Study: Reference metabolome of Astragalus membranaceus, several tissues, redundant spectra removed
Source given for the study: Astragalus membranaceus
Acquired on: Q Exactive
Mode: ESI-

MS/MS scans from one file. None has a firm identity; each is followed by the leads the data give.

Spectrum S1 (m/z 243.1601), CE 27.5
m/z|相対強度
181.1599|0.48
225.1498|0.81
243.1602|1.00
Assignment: Likely Brassylic acid, O=C(O)CCCCCCCCCCCC(=O)O or a close isomer (C13H24O4, [M-H]-). Confidence 0.86.
Peak formulas, by exact mass: 181.1599 C12H21O- (loss of CH2O3) | 225.1498 C13H21O3- (loss of H2O) | 243.1602 C13H23O4- precursor
Chance of each structure for C13H24O4 [M-H]-: 86% Brassylic acid, O=C(O)CCCCCCCCCCCC(=O)O | 14% none of these

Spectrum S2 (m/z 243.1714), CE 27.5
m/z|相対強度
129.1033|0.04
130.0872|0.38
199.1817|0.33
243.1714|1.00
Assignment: C12H23N2O3-; most likely C12H24N2O3 as [M-H]-. No structure assigned. Confidence 0.99.
Peak formulas, by exact mass: 129.1033 C6H13N2O- (loss of C6H10O2) | 130.0872 C6H12NO2- (loss of C6H11NO) | 199.1817 C11H23N2O- (loss of CO2) | 243.1714 C12H23N2O3- precursor
Chance of each structure for C12H24N2O3 [M-H]-: 30% Leucylleucine, CC(C)CC(N)C(=O)NC(CC(C)C)C(=O)O | 13% H-Leu-Ile-OH, CCC(C)C(NC(=O)C(N)CC(C)C)C(=O)O | 5% H-Ile-Leu-OH, CCC(C)C(N)C(=O)NC(CC(C)C)C(=O)O | 4% Isoleucylisoleucine, CCC(C)C(N)C(=O)NC(C(=O)O)C(C)CC | 48% none of these

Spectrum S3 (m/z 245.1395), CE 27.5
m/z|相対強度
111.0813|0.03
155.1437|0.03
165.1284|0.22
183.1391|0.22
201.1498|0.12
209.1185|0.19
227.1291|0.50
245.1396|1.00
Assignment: [M-H]- of C12H22O5; a weak lead is 5-hydroxydodecanedioic acid, O=C(O)CCCCCCC(O)CCCC(=O)O or something close to it. Confidence 0.51.
Peak formulas, by exact mass: 111.0813 C7H11O- (loss of C5H10O4) | 155.1437 C10H19O- (loss of C2H2O4) | 165.1284 C11H17O- (loss of CH4O4) | 183.1391 C11H19O2- (loss of CH2O3) | 201.1498 C11H21O3- (loss of CO2) | 209.1185 C12H17O3- (loss of 2 H2O) | 227.1291 C12H19O4- (loss of H2O) | 245.1396 C12H21O5- precursor
Chance of each structure for C12H22O5 [M-H]-: 20% 5-hydroxydodecanedioic acid, O=C(O)CCCCCCC(O)CCCC(=O)O | 16% 6-hydroxydodecanedioic acid, O=C(O)CCCCCC(O)CCCCC(=O)O | 6% 4-hydroxydodecanedioic acid, O=C(O)CCCCCCCC(O)CCC(=O)O (in silico) | 58% none of these

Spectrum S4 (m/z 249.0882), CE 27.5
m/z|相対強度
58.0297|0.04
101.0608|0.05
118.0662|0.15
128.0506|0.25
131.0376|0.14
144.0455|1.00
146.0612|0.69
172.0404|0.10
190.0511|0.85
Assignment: [M-H]- of C12H14N2O4, probably 2-acetamido-4-(2-aminophenyl)-4-oxobutanoic acid, CC(=O)NC(CC(=O)c1ccccc1N)C(=O)O. Likely class: Organooxygen compounds. Confidence 0.83.
Peak formulas, by exact mass: 58.0297 C2H4NO- (loss of C10H9NO3) | 101.0608 C5H9O2- (loss of C7H4N2O2) | 118.0662 C8H8N- (loss of C4H5NO4) | 128.0506 C9H6N- (loss of C3H7NO4) | 131.0376 C8H5NO-• | 144.0455 C9H6NO- (loss of C3H7NO3) | 146.0612 C9H8NO- (loss of C3H5NO3) | 172.0404 C10H6NO2- (loss of C2H7NO2) | 190.0511 C10H8NO3- (*C(CC(=O)c1ccccc1N)C(=O)O)
Chance of each structure for C12H14N2O4 [M-H]-: 83% 2-acetamido-4-(2-aminophenyl)-4-oxobutanoic acid, CC(=O)NC(CC(=O)c1ccccc1N)C(=O)O | 17% none of these

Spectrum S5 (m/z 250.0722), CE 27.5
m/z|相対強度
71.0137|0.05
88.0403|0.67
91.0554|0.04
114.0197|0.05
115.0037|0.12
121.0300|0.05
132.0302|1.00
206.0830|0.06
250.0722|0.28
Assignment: [M-H]- of C12H13NO5, probably Phenylacetylaspartic acid, O=C(O)CC(NC(=O)Cc1ccccc1)C(=O)O. Confidence 0.85.
Peak formulas, by exact mass: 71.0137 C3H3O2- (loss of C9H9NO3) | 88.0403 C3H6NO2- (loss of C9H6O3) | 91.0554 C7H7- (*Cc1ccccc1) | 114.0197 C4H4NO3- (loss of C8H8O2) | 115.0037 C4H3O4- (*C(CC(=O)O)C(=O)O) | 121.0300 C7H5O2- (loss of C5H7NO3) | 132.0302 C4H6NO4- (*NC(CC(=O)O)C(=O)O) | 206.0830 C11H12NO3- (loss of CO2) | 250.0722 C12H12NO5- precursor
Chance of each structure for C12H13NO5 [M-H]-: 85% Phenylacetylaspartic acid, O=C(O)CC(NC(=O)Cc1ccccc1)C(=O)O | 15% none of these

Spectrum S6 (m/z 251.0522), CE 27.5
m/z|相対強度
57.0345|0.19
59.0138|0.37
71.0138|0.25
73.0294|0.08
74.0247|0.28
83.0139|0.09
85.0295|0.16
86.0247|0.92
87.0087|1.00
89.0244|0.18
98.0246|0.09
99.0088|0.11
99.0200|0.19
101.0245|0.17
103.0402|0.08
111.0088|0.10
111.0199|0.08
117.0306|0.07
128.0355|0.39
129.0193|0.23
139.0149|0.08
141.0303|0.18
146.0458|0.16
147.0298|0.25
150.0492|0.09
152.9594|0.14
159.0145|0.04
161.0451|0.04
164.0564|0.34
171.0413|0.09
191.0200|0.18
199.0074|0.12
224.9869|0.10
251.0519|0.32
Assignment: Ion formula probably C7H11N2O8-. Confidence 0.58.
Peak formulas, by exact mass: 57.0345 C3H5O- (loss of C4H6N2O7) | 59.0138 C2H3O2- (loss of C5H8N2O6) | 71.0138 C3H3O2- (loss of C4H8N2O6) | 73.0294 C3H5O2- (loss of C4H6N2O6) | 74.0247 C2H4NO2- (loss of C5H7NO6) | 83.0139 C4H3O2- (loss of C3H8N2O6) | 85.0295 C4H5O2- (loss of C3H6N2O6) | 86.0247 C3H4NO2- (loss of C4H7NO6) | 87.0087 C3H3O3- (loss of C4H8N2O5) | 89.0244 C3H5O3- (loss of C4H6N2O5) | 98.0246 C4H4NO2- (loss of C3H7NO6) | 99.0088 C4H3O3- (loss of C3H8N2O5) | 99.0200 C3H3N2O2- (loss of C4H8O6) | 101.0245 C4H5O3- (loss of C3H6N2O5) | 103.0402 C4H7O3- (loss of C3H4N2O5) | 111.0088 C5H3O3- (loss of C2H8N2O5) | 111.0199 C4H3N2O2- (loss of C3H8O6) | 117.0306 C3H5N2O3- (loss of C4H6O5) | 128.0355 C5H6NO3- (loss of C2H5NO5) | 129.0193 C5H5O4- (loss of C2H6N2O4) | 139.0149 C5H3N2O3- (loss of C2H8O5) | 141.0303 C5H5N2O3- (loss of C2H6O5) | 146.0458 C5H8NO4- (loss of C2H3NO4) | 147.0298 C5H7O5- (loss of C2H4N2O3) | 159.0145 C2H7O8- (loss of C5H4N2) | 161.0451 C6H9O5- (loss of CH2N2O3) | 164.0564 C5H10NO5- (loss of C2HNO3) | 171.0413 C6H7N2O4- (loss of CH4O4) | 191.0200 C6H7O7- (loss of CH4N2O) | 251.0519 C7H11N2O8- precursor
Chance of each structure for C7H12N2O8 [M-H]-: 19% 6-(carbamoylamino)-2,3,4,5-tetrahydroxy-6-oxohexanoic acid, NC(=O)NC(=O)C(O)C(O)C(O)C(O)C(=O)O | 81% none of these

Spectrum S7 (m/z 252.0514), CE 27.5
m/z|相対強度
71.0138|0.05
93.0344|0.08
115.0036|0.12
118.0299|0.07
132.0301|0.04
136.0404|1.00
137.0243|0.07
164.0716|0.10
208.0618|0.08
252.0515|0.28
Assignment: [M-H]- of C11H11NO6, probably N-Salicyloylaspartic acid, O=C(O)CC(NC(=O)c1ccccc1O)C(=O)O. Confidence 0.74.
Peak formulas, by exact mass: 71.0138 C3H3O2- (loss of C8H7NO4) | 93.0344 C6H5O- (*c1ccccc1O) | 115.0036 C4H3O4- (*C(CC(=O)O)C(=O)O) | 118.0299 C7H4NO- (loss of C4H6O5) | 132.0301 C4H6NO4- (*NC(CC(=O)O)C(=O)O) | 136.0404 C7H6NO2- (*NC(=O)c1ccccc1O) | 137.0243 C7H5O3- (loss of C4H5NO3) | 164.0716 C9H10NO2- (loss of C2O4) | 208.0618 C10H10NO4- (loss of CO2) | 252.0515 C11H10NO6- precursor
Chance of each structure for C11H11NO6 [M-H]-: 74% N-Salicyloylaspartic acid, O=C(O)CC(NC(=O)c1ccccc1O)C(=O)O | 26% none of these

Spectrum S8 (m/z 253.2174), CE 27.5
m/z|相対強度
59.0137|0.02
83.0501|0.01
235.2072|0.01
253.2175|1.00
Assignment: C16H29O2-; most likely C16H30O2 as [M-H]-. No structure assigned. Confidence 0.99.
Peak formulas, by exact mass: 59.0137 C2H3O2- (loss of C14H26) | 83.0501 C5H7O- (loss of C11H22O) | 235.2072 C16H27O- (loss of H2O) | 253.2175 C16H29O2- precursor

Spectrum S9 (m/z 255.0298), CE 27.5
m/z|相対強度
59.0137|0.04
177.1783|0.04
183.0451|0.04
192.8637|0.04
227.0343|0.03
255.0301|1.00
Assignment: C14H7O5-; most likely C14H8O5 as [M-H]-. No structure assigned.

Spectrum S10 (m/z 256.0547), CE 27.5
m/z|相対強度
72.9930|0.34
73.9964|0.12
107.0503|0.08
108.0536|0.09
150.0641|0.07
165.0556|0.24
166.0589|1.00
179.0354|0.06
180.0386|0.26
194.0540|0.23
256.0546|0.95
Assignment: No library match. No formula scored well. By mass alone: 72.9930 C2HO3-.

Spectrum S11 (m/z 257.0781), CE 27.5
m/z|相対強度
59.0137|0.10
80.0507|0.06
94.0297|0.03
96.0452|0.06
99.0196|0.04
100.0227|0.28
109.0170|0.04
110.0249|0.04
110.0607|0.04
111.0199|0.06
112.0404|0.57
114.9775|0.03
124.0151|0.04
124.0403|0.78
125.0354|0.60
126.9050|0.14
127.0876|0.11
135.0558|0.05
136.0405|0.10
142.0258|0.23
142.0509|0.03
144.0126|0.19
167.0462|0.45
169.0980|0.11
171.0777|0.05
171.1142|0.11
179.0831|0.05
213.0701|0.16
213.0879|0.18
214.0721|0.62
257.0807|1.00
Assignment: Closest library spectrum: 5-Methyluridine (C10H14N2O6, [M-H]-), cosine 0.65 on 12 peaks; too weak to name it. Formula candidates: C10H13N2O6- (score 0.50, explains 72%). Neutral losses: HNCO to 214.0721, CO2 to 213.0879, C5H8O4 to 125.0354. By mass alone: 171.0777 C7H11N2O3-, 127.0876 C6H11N2O-, 125.0354 C5H5N2O2-, 124.0403 C6H6NO2-, 112.0404 C5H6NO2-, 111.0199 C4H3N2O2-, 110.0249 C5H4NO2-, 96.0452 C5H6NO-, 80.0507 C5H6N-, 59.0137 C2H3O2-.

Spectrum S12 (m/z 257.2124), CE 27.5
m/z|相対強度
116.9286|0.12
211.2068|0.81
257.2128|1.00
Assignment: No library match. Formula candidates: C15H29O3- (score 0.87, explains 37%). Neutral losses: CH2O2 to 211.2068.

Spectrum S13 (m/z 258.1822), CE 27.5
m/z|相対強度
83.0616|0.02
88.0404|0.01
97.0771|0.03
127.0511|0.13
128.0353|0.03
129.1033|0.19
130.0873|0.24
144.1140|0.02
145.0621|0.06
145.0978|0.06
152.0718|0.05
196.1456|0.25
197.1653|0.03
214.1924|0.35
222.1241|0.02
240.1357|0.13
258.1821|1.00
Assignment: [M-H]- of C12H25N3O3; a weak lead is H-Lys-Leu-OH, CC(C)CC(NC(=O)C(N)CCCCN)C(=O)O or something close to it. Confidence 0.50.
Peak formulas, by exact mass: 83.0616 C4H7N2- (loss of C8H17NO3) | 88.0404 C3H6NO2- (loss of C9H18N2O) | 97.0771 C5H9N2- (loss of C7H15NO3) | 127.0511 C5H7N2O2- (loss of C7H17NO) | 128.0353 C5H6NO3- (loss of C7H18N2) | 129.1033 C6H13N2O- (loss of C6H11NO2) | 130.0873 C6H12NO2- (loss of C6H12N2O) | 144.1140 C6H14N3O- (loss of C6H10O2) | 145.0621 C5H9N2O3- (loss of C7H15N) | 145.0978 C6H13N2O2- (loss of C6H11NO) | 196.1456 C10H18N3O- (loss of C2H6O2) | 197.1653 C11H21N2O- (loss of CH3NO2) | 214.1924 C11H24N3O- (loss of CO2) | 258.1821 C12H24N3O3- precursor
Chance of each structure for C12H25N3O3 [M-H]-: 9% H-Lys-Leu-OH, CC(C)CC(NC(=O)C(N)CCCCN)C(=O)O | 4% Lysyl-Isoleucine, CCC(C)C(NC(=O)C(N)CCCCN)C(=O)O | 87% none of these

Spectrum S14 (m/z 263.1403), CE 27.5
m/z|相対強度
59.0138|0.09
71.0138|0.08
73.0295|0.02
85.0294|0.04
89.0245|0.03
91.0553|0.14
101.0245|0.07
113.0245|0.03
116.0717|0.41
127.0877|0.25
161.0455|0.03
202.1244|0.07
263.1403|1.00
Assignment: Likely Phenylalanylvaline, CC(C)C(NC(=O)C(N)Cc1ccccc1)C(=O)O or a close isomer (C14H20N2O3, [M-H]-). Likely class: Carboxylic acids and derivatives. Confidence 0.85.
Peak formulas, by exact mass: 59.0138 C2H3O2- | 71.0138 C3H3O2- (loss of C11H16N2O) | 73.0295 C3H5O2- (loss of C11H14N2O) | 85.0294 C4H5O2- (loss of C10H14N2O) | 89.0245 C3H5O3- (loss of C11H14N2) | 91.0553 C7H7- (loss of C7H12N2O3) | 101.0245 C4H5O3- (loss of C10H14N2) | 113.0245 C5H5O3- (loss of C9H14N2) | 116.0717 C5H10NO2- (loss of C9H9NO) | 127.0877 C6H11N2O- (loss of C8H8O2) | 202.1244 C13H16NO- (loss of CH3NO2) | 263.1403 C14H19N2O3- precursor
Chance of each structure for C14H20N2O3 [M-H]-: 85% Phenylalanylvaline, CC(C)C(NC(=O)C(N)Cc1ccccc1)C(=O)O | 15% none of these

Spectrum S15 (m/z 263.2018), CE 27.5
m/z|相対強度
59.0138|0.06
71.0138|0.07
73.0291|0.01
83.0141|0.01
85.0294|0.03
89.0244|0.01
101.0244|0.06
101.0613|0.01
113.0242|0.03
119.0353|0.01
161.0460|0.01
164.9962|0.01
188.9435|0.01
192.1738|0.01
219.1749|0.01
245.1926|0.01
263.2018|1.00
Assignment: A weak lead: FA 17:3, C17H28O2, [M-H]-. Confidence 0.62.
Peak formulas, by exact mass: 59.0138 C2H3O2- | 71.0138 C3H3O2- (loss of C14H24) | 73.0291 C3H5O2- (loss of C14H22) | 83.0141 C4H3O2- (loss of C13H24) | 85.0294 C4H5O2- (loss of C13H22) | 101.0613 C5H9O2- (loss of C12H18) | 219.1749 C15H23O- (loss of C2H4O) | 263.2018 C17H27O2- precursor

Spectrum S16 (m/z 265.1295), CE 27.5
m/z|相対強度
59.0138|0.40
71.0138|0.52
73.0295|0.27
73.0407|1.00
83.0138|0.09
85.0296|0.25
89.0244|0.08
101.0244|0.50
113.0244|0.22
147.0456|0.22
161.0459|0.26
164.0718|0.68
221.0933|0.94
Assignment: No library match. No formula scored well. By mass alone: 161.0459 C6H9O5-, 101.0244 C4H5O3-, 89.0244 C3H5O3-, 85.0296 C4H5O2-, 73.0407 C2H5N2O-, 73.0295 C3H5O2-, 71.0138 C3H3O2-, 59.0138 C2H3O2-. Often a marker: 161.0459 (hexose fragment); isomers are possible.
